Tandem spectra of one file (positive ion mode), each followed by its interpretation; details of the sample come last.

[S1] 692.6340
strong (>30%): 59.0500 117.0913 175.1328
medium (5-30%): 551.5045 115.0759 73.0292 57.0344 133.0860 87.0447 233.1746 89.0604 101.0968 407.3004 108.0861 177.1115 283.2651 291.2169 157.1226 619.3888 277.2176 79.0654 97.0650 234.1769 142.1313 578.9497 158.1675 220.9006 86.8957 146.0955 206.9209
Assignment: Tentative composition C47H82NO2+. A better scan would help confirm this. Eluted at 6.7 min. CE 20.
Peak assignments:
  283.2651: C18H35O2+
  277.2176: C18H29O2+
  117.0913: C6H13O2+
  115.0759: C6H11O2+
  101.0968: C6H13O+
  97.0650: C6H9O+
  87.0447: C4H7O2+
  73.0292: C3H5O2+
  59.0500: C3H7O+
  57.0344: C3H5O+

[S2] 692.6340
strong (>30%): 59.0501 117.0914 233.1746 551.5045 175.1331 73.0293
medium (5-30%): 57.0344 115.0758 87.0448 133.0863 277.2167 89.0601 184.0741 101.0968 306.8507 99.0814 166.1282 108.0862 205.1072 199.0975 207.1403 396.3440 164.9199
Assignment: Tentative composition C47H82NO2+. Eluted at 6.7 min. CE 20.
Peak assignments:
  277.2167: C18H29O2+
  184.0741: C12H10NO+
  117.0914: C6H13O2+
  115.0758: C6H11O2+
  101.0968: C6H13O+
  99.0814: C6H11O+
  87.0448: C4H7O2+
  73.0293: C3H5O2+
  59.0501: C3H7O+
  57.0344: C3H5O+

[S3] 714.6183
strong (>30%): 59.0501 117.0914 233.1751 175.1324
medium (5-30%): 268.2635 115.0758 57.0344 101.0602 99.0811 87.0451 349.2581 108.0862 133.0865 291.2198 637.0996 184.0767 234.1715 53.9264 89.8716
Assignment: Tentative composition C47H81NNaO2+. This ion alone may not settle the call. Eluted at 6.7 min. CE 20.
Peak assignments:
  268.2635: C17H34NO+
  184.0767: C12H10NO+
  117.0914: C6H13O2+
  115.0758: C6H11O2+
  101.0602: C5H9O2+
  99.0811: C6H11O+
  87.0451: C4H7O2+
  59.0501: C3H7O+
  57.0344: C3H5O+

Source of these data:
Source: Homo sapiens
Instrument: Thermo Q Exactive Plus Orbitrap
Material: adipose tissue
Clinical group: lean
Run details: depot location: Visceral
Data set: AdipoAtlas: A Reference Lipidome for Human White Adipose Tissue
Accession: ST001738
